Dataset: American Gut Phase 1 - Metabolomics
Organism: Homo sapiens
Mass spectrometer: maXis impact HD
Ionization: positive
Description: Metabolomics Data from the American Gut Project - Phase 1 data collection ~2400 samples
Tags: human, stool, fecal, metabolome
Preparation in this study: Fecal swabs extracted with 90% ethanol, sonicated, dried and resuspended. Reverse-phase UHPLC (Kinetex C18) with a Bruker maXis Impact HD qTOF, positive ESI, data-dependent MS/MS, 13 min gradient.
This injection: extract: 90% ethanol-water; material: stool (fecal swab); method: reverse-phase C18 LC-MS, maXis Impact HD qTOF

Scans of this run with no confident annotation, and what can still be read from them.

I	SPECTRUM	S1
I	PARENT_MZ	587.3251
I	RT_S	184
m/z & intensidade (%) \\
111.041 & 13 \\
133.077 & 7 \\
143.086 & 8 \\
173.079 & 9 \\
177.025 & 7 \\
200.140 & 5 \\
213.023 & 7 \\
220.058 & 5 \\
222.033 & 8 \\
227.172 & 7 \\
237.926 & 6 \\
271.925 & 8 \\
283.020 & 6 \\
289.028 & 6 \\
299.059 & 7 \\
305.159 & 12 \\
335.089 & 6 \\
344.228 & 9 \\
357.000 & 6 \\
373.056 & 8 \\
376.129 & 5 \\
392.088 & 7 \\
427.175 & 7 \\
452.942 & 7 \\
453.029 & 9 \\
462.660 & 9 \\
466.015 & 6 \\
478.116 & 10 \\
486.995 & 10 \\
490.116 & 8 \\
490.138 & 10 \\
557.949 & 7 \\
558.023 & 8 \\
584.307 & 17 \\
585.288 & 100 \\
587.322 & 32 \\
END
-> Tentative composition C26H51O14+. This scan alone may not settle the call. Much of the strong signal is not assigned to this ion.

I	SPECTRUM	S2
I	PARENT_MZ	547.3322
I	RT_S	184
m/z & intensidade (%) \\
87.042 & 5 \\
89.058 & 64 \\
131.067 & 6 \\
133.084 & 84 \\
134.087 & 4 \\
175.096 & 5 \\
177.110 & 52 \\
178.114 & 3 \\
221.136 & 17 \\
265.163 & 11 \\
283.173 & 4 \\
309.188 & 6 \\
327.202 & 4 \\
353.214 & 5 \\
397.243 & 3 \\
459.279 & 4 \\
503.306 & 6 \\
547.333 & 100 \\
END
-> Tentative composition C24H51O13+. This scan alone may not settle the call.

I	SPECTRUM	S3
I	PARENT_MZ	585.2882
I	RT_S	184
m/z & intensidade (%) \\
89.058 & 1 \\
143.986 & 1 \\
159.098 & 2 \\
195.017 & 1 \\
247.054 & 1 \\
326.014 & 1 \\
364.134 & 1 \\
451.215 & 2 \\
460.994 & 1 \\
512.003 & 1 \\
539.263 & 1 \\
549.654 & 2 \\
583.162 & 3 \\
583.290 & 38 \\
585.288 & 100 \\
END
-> Tentative composition C24H50KO13+. This ion alone may not settle the call.

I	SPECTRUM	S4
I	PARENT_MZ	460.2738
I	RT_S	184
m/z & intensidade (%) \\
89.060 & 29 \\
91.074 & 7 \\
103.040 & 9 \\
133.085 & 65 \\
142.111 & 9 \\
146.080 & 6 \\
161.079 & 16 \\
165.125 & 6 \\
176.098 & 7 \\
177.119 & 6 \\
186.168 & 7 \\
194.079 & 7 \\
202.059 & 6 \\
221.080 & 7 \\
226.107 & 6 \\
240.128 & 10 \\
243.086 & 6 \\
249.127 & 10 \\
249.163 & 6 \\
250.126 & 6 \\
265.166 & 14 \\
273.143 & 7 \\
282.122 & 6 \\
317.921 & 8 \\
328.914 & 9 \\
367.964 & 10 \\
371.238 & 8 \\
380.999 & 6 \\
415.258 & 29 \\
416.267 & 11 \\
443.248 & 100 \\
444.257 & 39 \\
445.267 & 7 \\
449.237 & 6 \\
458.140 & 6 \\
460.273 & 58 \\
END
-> Likely formula C19H38O11 ([M+NH4]+, ion C19H42NO11+). This scan alone may not settle the call. Confidence 0.80.
Structure candidates for C19H38O11 [M+NH4]+, most likely first: 13% O=COCCOCCOCCOCCOCCOCCOCCOCCOCCO (in silico); 7% O=C(O)CCOCCOCCOCCOCCOCCOCCOCCOCCO; 80% none of these
Peaks: 460.273 = C19H42NO11+ (precursor); 443.248 = C19H39O11+ (NH3 lost); 249.127 = C18H17O+; 243.086 = C11H15O6+; 226.107 = C11H16NO4+; 221.080 = C12H13O4+; 133.085 = C6H13O3+; 91.074 = C4H11O2+; 89.060 = C4H9O2+

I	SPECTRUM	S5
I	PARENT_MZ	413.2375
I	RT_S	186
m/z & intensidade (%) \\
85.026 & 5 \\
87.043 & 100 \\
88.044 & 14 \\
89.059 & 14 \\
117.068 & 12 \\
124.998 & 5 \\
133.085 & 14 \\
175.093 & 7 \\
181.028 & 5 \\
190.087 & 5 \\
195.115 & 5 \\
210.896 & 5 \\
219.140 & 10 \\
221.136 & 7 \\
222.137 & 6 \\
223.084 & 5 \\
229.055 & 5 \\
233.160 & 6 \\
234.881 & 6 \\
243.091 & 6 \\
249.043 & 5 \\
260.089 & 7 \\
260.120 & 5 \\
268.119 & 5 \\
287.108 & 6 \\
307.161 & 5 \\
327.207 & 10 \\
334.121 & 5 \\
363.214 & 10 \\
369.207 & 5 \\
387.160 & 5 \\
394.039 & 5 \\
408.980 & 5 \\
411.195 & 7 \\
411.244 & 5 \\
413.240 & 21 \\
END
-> Tentative composition C18H37O10+.

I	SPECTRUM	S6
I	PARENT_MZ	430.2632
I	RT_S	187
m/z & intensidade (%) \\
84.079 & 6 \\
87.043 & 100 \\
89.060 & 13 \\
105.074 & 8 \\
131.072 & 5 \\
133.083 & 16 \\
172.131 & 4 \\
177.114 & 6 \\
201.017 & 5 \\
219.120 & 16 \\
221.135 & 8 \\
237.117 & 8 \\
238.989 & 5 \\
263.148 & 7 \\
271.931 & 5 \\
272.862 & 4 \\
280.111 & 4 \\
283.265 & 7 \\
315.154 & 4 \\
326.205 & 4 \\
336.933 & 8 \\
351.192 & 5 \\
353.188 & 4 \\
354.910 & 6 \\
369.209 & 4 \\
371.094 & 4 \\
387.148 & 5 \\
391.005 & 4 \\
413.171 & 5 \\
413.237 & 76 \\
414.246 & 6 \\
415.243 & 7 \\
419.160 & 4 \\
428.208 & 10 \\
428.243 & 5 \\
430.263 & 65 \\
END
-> Tentative composition C18H40NO10+. This ion alone may not settle the call. Confidence 0.65.
Peaks: 430.263 = C18H40NO10+ (precursor); 413.237 = C18H37O10+ (NH3 lost); 369.209 = C16H33O9+ (C2H7NO lost); 89.060 = C4H9O2+; 87.043 = C4H7O2+

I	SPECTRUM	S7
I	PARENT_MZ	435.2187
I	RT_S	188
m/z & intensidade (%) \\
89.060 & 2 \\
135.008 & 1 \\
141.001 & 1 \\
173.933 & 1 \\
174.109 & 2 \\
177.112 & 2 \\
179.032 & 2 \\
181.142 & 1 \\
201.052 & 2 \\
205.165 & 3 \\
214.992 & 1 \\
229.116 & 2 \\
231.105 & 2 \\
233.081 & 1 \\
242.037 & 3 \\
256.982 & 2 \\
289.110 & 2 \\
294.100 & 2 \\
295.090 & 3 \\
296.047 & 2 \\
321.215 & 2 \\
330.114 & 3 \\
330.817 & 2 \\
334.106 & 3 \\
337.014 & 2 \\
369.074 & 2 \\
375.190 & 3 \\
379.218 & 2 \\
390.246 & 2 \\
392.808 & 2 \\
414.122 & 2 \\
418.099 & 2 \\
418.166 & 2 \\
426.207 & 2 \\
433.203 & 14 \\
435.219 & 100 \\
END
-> Tentative composition C18H36NaO10+. This ion alone may not settle the call.

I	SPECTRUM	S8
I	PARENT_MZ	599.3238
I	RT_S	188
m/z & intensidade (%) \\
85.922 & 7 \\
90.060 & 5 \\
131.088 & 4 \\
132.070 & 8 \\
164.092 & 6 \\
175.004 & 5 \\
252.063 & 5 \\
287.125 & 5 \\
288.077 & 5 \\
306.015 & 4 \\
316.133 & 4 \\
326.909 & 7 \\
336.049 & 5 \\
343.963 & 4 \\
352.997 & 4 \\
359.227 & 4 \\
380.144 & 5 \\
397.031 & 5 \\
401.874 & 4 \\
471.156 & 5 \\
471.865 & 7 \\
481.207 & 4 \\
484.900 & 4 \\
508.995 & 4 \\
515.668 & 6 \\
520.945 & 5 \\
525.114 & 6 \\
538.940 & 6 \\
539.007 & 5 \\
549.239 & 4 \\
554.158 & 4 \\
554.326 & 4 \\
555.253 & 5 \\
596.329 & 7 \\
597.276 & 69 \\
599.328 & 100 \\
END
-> Tentative composition C25H52NaO14+. This ion alone may not settle the call.

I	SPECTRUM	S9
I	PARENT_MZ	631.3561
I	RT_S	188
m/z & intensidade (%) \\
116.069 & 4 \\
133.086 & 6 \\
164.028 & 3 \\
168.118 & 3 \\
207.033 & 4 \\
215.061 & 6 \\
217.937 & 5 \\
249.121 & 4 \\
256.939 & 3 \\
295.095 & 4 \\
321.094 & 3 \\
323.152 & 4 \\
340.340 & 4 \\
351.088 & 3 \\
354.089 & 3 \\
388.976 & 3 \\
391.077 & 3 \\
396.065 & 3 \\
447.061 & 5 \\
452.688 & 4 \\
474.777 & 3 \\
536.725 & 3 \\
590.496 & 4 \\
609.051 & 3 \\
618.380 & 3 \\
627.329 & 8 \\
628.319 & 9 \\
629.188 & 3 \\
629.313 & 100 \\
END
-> Tentative composition C28H55O15+. This scan alone may not settle the call. Much of the strong signal is not assigned to this ion.

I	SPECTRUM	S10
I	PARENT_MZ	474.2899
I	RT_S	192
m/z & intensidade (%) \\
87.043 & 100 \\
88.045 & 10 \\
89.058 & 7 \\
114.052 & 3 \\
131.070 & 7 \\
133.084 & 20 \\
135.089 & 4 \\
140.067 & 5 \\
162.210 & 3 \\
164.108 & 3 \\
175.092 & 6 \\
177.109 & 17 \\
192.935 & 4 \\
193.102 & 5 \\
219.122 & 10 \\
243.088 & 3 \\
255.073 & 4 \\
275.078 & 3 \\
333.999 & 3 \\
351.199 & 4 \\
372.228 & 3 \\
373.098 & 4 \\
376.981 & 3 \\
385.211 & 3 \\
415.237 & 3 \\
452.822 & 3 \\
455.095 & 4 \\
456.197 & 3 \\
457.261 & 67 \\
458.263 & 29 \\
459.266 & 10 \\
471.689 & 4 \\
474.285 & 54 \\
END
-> Neutral losses: NH3 to 457.261. Fragments with one fitting formula: 131.070 C6H11O3+.

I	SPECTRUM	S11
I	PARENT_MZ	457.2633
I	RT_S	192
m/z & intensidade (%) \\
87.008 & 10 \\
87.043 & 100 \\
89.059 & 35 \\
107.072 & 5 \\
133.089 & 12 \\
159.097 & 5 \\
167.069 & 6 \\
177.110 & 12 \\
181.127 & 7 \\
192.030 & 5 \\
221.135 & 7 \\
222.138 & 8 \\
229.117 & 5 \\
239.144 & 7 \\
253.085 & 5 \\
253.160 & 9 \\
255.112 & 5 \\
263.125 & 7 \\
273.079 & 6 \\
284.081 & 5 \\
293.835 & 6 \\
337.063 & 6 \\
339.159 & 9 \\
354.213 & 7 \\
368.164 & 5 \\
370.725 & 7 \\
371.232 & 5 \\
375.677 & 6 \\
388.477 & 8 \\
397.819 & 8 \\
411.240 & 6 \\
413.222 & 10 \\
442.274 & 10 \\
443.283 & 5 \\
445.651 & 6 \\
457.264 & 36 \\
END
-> Tentative composition C20H41O11+. This scan alone may not settle the call. Much of the strong signal is not assigned to this ion.

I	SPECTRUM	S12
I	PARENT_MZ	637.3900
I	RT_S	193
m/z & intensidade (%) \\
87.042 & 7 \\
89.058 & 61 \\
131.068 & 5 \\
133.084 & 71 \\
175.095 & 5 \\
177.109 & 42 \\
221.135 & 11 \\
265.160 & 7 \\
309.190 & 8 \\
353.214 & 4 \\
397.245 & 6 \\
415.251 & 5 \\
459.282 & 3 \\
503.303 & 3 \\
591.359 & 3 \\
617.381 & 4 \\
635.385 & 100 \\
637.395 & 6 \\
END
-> Tentative composition C28H59O15+. What was isolated is the M+2 isotope of that ion.

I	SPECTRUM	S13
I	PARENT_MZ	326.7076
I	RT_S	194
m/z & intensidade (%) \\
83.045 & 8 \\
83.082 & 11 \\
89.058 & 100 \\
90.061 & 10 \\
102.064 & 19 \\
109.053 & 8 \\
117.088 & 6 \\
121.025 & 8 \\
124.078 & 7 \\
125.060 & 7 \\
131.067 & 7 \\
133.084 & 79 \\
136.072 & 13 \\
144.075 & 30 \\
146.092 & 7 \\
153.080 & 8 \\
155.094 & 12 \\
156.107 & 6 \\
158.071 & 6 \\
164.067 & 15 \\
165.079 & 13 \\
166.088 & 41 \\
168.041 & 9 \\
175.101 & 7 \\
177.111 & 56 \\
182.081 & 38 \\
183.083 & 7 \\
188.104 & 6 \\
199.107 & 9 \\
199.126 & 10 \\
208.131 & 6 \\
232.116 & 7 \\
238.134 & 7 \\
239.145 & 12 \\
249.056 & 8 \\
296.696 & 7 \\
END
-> Fragments with one fitting formula: 125.060 C7H9O2+.

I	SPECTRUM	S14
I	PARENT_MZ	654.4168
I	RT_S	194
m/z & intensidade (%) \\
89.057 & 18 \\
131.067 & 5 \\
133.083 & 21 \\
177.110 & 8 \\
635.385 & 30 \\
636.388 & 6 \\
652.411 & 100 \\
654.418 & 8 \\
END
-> [M+NH4]+ of C28H58O15, probably HO-PEG14-OH, OCCOCCOCCOCCOCCOCCOCCOCCOCCOCCOCCOCCOCCOCCO. What was isolated is the M+2 isotope of that ion. Confidence 0.72.

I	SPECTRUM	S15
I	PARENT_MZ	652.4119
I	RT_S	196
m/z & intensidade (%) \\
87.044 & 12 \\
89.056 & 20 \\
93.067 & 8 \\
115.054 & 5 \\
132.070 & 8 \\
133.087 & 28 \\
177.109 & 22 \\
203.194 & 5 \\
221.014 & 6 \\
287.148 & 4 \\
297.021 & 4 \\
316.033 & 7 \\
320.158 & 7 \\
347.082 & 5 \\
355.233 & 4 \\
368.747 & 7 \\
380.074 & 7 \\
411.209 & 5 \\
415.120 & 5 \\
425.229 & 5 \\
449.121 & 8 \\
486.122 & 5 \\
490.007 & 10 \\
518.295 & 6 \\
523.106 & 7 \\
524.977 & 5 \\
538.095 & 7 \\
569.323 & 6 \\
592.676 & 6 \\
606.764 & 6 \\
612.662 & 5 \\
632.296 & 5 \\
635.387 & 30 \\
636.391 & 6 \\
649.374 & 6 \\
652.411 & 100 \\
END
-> The ion is C28H62NO15+. This scan alone may not settle the call.

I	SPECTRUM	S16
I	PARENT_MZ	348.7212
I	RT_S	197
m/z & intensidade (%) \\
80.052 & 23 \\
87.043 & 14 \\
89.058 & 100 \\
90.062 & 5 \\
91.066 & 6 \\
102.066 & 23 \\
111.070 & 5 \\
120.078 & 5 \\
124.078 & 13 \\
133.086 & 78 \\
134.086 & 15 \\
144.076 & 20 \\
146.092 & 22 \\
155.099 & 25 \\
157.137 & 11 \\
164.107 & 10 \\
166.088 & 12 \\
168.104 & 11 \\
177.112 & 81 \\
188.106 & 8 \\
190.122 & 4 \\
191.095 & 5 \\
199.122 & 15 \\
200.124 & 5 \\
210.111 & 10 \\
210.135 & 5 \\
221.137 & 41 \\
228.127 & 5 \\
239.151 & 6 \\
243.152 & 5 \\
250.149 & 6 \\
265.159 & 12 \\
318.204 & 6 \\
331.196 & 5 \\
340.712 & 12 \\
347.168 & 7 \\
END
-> Fragments with one fitting formula: 144.076 C5H10N3O2+, 87.043 C4H7O2+.
